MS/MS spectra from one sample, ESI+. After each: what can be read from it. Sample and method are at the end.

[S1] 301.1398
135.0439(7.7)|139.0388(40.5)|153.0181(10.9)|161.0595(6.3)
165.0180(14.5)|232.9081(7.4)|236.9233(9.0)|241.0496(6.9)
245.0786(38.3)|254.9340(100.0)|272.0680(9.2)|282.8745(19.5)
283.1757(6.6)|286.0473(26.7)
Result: Ion C16H22NaO4+, likely [M+Na]+ of C16H22O4; structure open. Much of the strong signal is not assigned to this ion.

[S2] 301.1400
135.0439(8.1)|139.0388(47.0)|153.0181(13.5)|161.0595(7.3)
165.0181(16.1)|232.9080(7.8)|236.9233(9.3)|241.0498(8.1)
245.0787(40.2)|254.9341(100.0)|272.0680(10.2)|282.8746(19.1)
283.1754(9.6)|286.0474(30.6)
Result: Ion C16H22NaO4+, likely [M+Na]+ of C16H22O4; structure open. Much of the strong signal is not assigned to this ion.

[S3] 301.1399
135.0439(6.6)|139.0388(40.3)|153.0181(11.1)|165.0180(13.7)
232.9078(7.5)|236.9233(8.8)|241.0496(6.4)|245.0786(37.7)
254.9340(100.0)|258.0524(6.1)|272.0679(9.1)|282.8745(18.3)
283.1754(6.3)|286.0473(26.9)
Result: Ion C16H22NaO4+, likely [M+Na]+ of C16H22O4; structure open. Much of the strong signal is not assigned to this ion.

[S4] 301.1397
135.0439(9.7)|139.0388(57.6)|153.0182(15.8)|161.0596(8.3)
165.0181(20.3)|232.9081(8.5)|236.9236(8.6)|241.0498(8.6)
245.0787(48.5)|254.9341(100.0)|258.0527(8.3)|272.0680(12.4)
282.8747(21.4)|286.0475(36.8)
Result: Ion C16H22NaO4+, likely [M+Na]+ of C16H22O4; structure open. Much of the strong signal is not assigned to this ion.

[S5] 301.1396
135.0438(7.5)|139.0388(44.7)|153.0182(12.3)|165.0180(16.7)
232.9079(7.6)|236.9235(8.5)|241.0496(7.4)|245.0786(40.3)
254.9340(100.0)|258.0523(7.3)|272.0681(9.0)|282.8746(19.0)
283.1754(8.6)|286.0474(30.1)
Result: Ion C16H22NaO4+, likely [M+Na]+ of C16H22O4; structure open. Much of the strong signal is not assigned to this ion.

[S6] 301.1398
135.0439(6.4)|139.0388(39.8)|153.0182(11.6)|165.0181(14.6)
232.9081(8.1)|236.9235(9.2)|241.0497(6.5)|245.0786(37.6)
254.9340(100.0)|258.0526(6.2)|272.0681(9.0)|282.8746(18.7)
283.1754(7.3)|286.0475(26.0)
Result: Ion C16H22NaO4+, likely [M+Na]+ of C16H22O4; structure open. Much of the strong signal is not assigned to this ion.

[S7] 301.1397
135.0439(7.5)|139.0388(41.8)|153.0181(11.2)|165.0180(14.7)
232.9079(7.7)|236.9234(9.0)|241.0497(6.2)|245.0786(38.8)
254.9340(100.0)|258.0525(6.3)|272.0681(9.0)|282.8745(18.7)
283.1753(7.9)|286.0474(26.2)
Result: Ion C16H22NaO4+, likely [M+Na]+ of C16H22O4; structure open. Much of the strong signal is not assigned to this ion.

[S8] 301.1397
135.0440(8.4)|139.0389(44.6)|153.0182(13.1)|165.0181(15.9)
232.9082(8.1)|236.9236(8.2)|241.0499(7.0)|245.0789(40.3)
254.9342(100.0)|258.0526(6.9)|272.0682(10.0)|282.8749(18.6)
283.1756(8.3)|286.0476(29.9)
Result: Ion C16H22NaO4+, likely [M+Na]+ of C16H22O4; structure open. Much of the strong signal is not assigned to this ion.

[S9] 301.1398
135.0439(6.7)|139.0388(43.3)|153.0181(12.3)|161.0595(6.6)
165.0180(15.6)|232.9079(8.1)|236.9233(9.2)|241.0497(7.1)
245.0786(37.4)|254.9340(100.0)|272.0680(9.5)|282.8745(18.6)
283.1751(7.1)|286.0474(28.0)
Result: Ion C16H22NaO4+, likely [M+Na]+ of C16H22O4; structure open. Much of the strong signal is not assigned to this ion.

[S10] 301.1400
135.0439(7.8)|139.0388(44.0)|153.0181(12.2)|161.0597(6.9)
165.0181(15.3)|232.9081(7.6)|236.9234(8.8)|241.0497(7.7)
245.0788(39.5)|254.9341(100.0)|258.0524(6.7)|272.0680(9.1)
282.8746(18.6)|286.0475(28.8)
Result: Ion C16H22NaO4+, likely [M+Na]+ of C16H22O4; structure open. Much of the strong signal is not assigned to this ion.

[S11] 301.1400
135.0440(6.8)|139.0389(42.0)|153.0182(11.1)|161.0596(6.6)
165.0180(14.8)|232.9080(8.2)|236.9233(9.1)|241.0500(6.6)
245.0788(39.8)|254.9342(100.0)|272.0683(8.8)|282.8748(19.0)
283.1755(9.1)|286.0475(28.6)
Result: Ion C16H22NaO4+, likely [M+Na]+ of C16H22O4; structure open. Much of the strong signal is not assigned to this ion.

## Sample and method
Mass spectrometer: LTQ Orbitrap
Run type: standard
Material: polyphenol standard compound
Extract: 75% methanol with 0.1% formic acid
Study: MSn study of polyphenol standards
Tags: Reference compounds, Standards, Polyphenols, Flavonoids, MSn fragmentation, Spectral trees
